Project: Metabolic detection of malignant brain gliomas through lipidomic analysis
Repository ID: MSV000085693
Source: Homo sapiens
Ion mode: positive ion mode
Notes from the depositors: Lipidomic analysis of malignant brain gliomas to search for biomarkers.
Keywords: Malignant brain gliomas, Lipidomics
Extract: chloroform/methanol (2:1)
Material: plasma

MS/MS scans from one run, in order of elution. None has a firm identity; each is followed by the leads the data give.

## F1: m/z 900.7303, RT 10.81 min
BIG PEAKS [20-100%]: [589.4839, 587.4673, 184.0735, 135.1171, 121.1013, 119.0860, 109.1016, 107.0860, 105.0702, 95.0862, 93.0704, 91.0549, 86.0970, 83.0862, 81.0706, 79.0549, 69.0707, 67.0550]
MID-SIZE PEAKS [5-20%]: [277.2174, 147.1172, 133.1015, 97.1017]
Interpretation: By mass alone: 121.1013 C9H13+, 109.1016 C8H13+, 107.0860 C8H11+, 95.0862 C7H11+, 93.0704 C7H9+, 81.0706 C6H9+, 69.0707 C5H9+, 67.0550 C5H7+. Formula: undetermined. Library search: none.

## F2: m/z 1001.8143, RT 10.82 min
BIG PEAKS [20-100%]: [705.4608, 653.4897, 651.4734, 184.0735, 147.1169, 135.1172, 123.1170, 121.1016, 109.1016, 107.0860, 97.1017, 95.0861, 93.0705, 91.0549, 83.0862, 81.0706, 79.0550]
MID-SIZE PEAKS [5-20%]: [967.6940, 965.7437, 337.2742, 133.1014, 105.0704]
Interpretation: By mass alone: 121.1016 C9H13+, 109.1016 C8H13+, 107.0860 C8H11+, 95.0861 C7H11+, 93.0705 C7H9+, 83.0862 C6H11+, 81.0706 C6H9+, 79.0550 C6H7+. Formula: undetermined. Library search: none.

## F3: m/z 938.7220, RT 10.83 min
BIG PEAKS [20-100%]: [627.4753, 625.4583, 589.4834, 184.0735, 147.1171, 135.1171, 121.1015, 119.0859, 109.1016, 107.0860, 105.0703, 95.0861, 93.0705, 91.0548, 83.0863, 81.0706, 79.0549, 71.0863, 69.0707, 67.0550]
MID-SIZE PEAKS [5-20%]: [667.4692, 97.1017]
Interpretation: By mass alone: 121.1015 C9H13+, 109.1016 C8H13+, 95.0861 C7H11+, 93.0705 C7H9+, 81.0706 C6H9+, 79.0549 C6H7+, 69.0707 C5H9+, 67.0550 C5H7+. Formula: undetermined. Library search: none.

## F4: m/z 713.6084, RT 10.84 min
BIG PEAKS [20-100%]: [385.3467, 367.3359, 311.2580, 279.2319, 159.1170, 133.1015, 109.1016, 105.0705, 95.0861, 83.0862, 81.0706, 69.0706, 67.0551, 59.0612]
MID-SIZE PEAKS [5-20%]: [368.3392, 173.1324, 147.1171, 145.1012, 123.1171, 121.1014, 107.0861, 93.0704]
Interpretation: Fragments: 385.3467 C27H45O+, 367.3359 C27H43+, 279.2319 C18H31O2+, 81.0706 C6H9+. Best ion formula, uncertain: C46H81O5+.

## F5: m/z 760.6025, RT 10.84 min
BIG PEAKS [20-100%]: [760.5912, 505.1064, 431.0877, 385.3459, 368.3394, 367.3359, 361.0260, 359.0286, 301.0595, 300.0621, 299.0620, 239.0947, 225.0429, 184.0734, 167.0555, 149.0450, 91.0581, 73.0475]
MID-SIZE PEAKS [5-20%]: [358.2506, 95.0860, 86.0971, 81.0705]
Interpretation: By mass alone: 95.0860 C7H11+, 86.0971 C5H12N+, 81.0705 C6H9+. Formula: undetermined. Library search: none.

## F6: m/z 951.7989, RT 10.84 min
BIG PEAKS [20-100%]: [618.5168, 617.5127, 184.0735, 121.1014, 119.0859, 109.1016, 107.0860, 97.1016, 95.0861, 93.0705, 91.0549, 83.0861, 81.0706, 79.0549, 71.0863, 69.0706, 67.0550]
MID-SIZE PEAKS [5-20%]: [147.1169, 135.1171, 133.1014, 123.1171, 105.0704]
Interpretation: By mass alone: 109.1016 C8H13+, 95.0861 C7H11+, 93.0705 C7H9+, 83.0861 C6H11+, 81.0706 C6H9+, 79.0549 C6H7+, 69.0706 C5H9+, 67.0550 C5H7+. Formula: undetermined. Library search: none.

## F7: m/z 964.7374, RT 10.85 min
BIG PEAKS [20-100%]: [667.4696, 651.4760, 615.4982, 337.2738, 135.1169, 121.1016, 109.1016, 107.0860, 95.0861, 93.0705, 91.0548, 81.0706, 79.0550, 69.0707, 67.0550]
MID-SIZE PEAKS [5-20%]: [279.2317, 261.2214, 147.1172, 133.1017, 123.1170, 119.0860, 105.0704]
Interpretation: By mass alone: 109.1016 C8H13+, 107.0860 C8H11+, 95.0861 C7H11+, 93.0705 C7H9+, 81.0706 C6H9+, 79.0550 C6H7+, 69.0707 C5H9+, 67.0550 C5H7+. Formula: undetermined. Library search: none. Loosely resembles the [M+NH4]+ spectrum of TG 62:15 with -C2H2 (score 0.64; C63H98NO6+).

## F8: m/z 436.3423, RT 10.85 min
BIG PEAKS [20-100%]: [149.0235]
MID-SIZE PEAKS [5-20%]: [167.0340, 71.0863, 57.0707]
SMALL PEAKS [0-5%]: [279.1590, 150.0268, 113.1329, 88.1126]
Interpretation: Peaks explained: 167.0340 C8H7O4+, 149.0235 C8H5O3+, 71.0863 C5H11+, 57.0707 C4H9+. C26H46NO4+; most likely C26H42O4 as [M+NH4]+. No structure assigned. Likely class: Benzene and substituted derivatives.
Ranked candidates for C26H42O4 [M+NH4]+: Dinonyl phthalate, CCCCCCCCCOC(=O)c1ccccc1C(=O)OCCCCCCCCC (0.11); Octyl decyl phthalate, CCCCCCCCCCOC(=O)c1ccccc1C(=O)OCCCCCCCC (0.05); 1-O-heptyl 2-O-undecyl benzene-1,2-dicarboxylate, CCCCCCCCCCCOC(=O)c1ccccc1C(=O)OCCCCCCC (0.04); bis(2-ethylheptyl) benzene-1,2-dicarboxylate, CCCCCC(CC)COC(=O)c1ccccc1C(=O)OCC(CC)CCCCC (0.03); none of these (0.77)
